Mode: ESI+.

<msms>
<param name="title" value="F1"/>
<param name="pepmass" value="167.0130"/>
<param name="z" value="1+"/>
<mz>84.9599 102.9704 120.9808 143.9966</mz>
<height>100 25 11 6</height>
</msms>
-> Reads as inorganic or metal-containing ion. (p = 0.80). RT 388 s.

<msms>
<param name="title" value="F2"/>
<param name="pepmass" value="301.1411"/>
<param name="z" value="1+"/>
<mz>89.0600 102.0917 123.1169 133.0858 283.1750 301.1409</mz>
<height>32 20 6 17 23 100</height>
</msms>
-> Ion formula probably C16H22NaO4+. (p = 0.85). RT 388 s.
Annotated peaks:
123.1169: C9H15+
301.1409: C16H22NaO4+ precursor

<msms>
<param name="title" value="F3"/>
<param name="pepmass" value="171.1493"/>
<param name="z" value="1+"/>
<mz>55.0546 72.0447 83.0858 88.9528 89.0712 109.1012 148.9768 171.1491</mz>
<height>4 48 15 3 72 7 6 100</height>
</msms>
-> Tentatively 3-Cyclohexyl-1,1-dimethylurea, CN(C)C(=O)NC1CCCCC1 or a related isomer (C9H18N2O, [M+H]+). (p = 0.56). RT 390 s.
Annotated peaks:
55.0546: C4H7+
72.0447: C3H6NO+ (loss of C6H13N)
83.0858: C6H11+ (loss of C3H8N2O)
89.0712: C3H9N2O+ (loss of C6H10)
109.1012: C8H13+ (loss of CH6N2O)
171.1491: C9H19N2O+ precursor
Possible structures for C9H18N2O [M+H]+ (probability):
3-Cyclohexyl-1,1-dimethylurea, CN(C)C(=O)NC1CCCCC1: 40%
none of these: 60%

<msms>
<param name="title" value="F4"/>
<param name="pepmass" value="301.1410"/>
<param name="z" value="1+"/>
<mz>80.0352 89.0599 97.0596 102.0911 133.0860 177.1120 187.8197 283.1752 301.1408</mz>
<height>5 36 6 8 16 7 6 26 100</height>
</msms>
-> Ion formula probably C16H22NaO4+. A better scan would help confirm this. (p = 0.83). RT 392 s.

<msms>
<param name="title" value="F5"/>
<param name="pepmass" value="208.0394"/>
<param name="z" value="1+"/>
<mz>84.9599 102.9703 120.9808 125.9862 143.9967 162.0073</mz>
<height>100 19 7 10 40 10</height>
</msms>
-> Probably not a sample metabolite as such: calcium adduct ion, CaC7H10N3O2+. (p = 0.80). RT 392 s.

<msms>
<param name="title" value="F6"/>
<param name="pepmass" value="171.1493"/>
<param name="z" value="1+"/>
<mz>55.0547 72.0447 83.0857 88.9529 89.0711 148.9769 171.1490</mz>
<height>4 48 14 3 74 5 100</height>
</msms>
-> Tentatively 3-Cyclohexyl-1,1-dimethylurea, CN(C)C(=O)NC1CCCCC1 or a related isomer (C9H18N2O, [M+H]+). (p = 0.56). RT 393 s.
Annotated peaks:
55.0547: C4H7+
72.0447: C3H6NO+ (loss of C6H13N)
83.0857: C6H11+ (loss of C3H8N2O)
89.0711: C3H9N2O+ (loss of C6H10)
171.1490: C9H19N2O+ precursor
Possible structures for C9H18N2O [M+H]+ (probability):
3-Cyclohexyl-1,1-dimethylurea, CN(C)C(=O)NC1CCCCC1: 40%
none of these: 60%

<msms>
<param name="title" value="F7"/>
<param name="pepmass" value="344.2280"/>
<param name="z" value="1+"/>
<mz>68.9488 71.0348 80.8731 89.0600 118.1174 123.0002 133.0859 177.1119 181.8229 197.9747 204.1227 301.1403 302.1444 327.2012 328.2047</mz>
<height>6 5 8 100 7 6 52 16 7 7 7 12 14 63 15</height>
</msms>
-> Tentatively heptaethylene glycol, OCCOCCOCCOCCOCCOCCOCCO (C14H30O8, [M+NH4]+). Another ion of the same compound would help confirm this. (p = 0.51). RT 394 s.
Annotated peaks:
89.0600: C4H9O2+
133.0859: C6H13O3+
177.1119: C8H17O4+
327.2012: C14H31O8+ (loss of NH3)

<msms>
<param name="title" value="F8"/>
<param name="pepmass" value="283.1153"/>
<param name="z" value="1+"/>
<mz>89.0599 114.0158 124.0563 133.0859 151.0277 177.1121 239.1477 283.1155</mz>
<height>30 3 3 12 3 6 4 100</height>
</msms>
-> Ion formula probably C12H20NaO6+. A better scan would help confirm this. (p = 0.79). RT 394 s.
Annotated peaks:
89.0599: C4H9O2+
133.0859: C6H13O3+
177.1121: C8H17O4+
283.1155: C12H20NaO6+ precursor

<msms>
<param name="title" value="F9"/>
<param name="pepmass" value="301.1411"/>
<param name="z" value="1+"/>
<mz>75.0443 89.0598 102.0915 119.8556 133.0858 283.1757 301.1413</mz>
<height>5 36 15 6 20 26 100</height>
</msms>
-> Ion formula probably C16H22NaO4+. A better scan would help confirm this. (p = 0.79). RT 396 s.
Annotated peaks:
75.0443: C3H7O2+
301.1413: C16H22NaO4+ precursor

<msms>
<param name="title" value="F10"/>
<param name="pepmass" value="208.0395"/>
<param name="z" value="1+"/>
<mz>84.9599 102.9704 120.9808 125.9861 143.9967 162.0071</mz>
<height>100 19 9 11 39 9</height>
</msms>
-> Probably not a sample metabolite as such: calcium adduct ion, CaC7H10N3O2+. (p = 0.80). RT 396 s.

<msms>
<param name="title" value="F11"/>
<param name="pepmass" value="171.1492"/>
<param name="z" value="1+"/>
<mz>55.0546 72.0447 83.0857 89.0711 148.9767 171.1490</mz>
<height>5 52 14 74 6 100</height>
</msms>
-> Tentatively 3-Cyclohexyl-1,1-dimethylurea, CN(C)C(=O)NC1CCCCC1 or a related isomer (C9H18N2O, [M+H]+). (p = 0.56). RT 397 s.
Annotated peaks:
55.0546: C4H7+
72.0447: C3H6NO+ (loss of C6H13N)
83.0857: C6H11+ (loss of C3H8N2O)
89.0711: C3H9N2O+ (loss of C6H10)
171.1490: C9H19N2O+ precursor
Possible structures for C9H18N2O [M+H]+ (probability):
3-Cyclohexyl-1,1-dimethylurea, CN(C)C(=O)NC1CCCCC1: 41%
none of these: 59%

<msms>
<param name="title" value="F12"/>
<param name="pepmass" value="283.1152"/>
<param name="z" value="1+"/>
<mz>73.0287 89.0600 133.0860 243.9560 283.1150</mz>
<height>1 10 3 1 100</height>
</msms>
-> Ion formula probably C12H20NaO6+. (p = 0.54). RT 398 s.
Annotated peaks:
73.0287: C3H5O2+
89.0600: C4H9O2+
133.0860: C6H13O3+
283.1150: C12H20NaO6+ precursor
Possible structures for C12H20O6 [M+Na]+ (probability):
CC1(C)OC2C(O)C3OC(C)(C)OC3C(O)C2O1: 18%
CC1(C)OCC(C2OC3OC(C)(C)OC3C2O)O1: 3%
none of these: 79%

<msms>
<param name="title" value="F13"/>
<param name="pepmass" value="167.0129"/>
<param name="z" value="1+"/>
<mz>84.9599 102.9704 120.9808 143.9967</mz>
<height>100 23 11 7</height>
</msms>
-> Reads as inorganic or metal-containing ion. (p = 0.80). RT 399 s.

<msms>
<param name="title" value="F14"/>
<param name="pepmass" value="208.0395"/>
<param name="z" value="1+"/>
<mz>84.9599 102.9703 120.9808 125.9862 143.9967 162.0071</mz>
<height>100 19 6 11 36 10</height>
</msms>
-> Probably not a sample metabolite as such: calcium adduct ion, CaC7H10N3O2+. (p = 0.80). RT 400 s.

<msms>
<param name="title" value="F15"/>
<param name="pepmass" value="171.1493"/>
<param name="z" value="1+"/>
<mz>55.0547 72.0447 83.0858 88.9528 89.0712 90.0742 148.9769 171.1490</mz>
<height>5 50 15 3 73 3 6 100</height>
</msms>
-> Tentatively 3-Cyclohexyl-1,1-dimethylurea, CN(C)C(=O)NC1CCCCC1 or a related isomer (C9H18N2O, [M+H]+). (p = 0.56). RT 401 s.
Annotated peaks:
55.0547: C4H7+
72.0447: C3H6NO+ (loss of C6H13N)
83.0858: C6H11+ (loss of C3H8N2O)
89.0712: C3H9N2O+ (loss of C6H10)
171.1490: C9H19N2O+ precursor
Possible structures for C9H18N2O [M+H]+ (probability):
3-Cyclohexyl-1,1-dimethylurea, CN(C)C(=O)NC1CCCCC1: 40%
none of these: 60%

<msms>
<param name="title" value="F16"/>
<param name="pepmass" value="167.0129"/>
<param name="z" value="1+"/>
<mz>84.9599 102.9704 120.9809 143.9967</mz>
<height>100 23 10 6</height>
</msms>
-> Reads as inorganic or metal-containing ion. (p = 0.80). RT 403 s.

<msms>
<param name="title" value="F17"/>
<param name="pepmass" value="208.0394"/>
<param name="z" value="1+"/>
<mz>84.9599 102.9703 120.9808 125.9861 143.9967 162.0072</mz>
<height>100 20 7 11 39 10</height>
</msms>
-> Probably not a sample metabolite as such: calcium adduct ion, CaC7H10N3O2+. (p = 0.80). RT 404 s.

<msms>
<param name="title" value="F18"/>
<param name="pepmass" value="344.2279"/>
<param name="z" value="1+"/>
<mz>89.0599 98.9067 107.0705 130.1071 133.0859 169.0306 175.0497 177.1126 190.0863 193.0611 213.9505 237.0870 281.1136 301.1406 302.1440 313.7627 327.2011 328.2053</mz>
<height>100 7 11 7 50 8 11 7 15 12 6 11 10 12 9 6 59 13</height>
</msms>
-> Best structure, with high confidence: heptaethylene glycol, OCCOCCOCCOCCOCCOCCOCCO (C14H30O8, [M+NH4]+). A better scan would help confirm this. (p = 0.93). RT 404 s.
Annotated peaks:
89.0599: C4H9O2+ (piece *CCOCCO)
107.0705: C4H11O3+ (piece *OCCOCCO)
133.0859: C6H13O3+ (piece *CCOCCOCCO)
177.1126: C8H17O4+ (piece *CCOCCOCCOCCO)
327.2011: C14H31O8+ (loss of NH3)
Possible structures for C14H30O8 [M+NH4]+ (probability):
heptaethylene glycol, OCCOCCOCCOCCOCCOCCOCCO: 93%
none of these: 7%

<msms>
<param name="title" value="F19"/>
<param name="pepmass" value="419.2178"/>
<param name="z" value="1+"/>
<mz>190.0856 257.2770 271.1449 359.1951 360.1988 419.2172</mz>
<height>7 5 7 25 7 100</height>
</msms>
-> Ion formula probably C22H31N2O6+. (p = 0.64). RT 404 s.
Annotated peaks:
190.0856: C11H12NO2+
271.1449: C16H19N2O2+
359.1951: C20H27N2O4+ (loss of C2H4O2)
419.2172: C22H31N2O6+ precursor

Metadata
Source: Mitragyna speciosa
Instrument: Q Exactive Plus
Material: leaf
Method: positive mode, Q Exactive Plus
Strain: red vein
Title: Mitragyna speciosa alkaloid fraction from MeOH crude extract
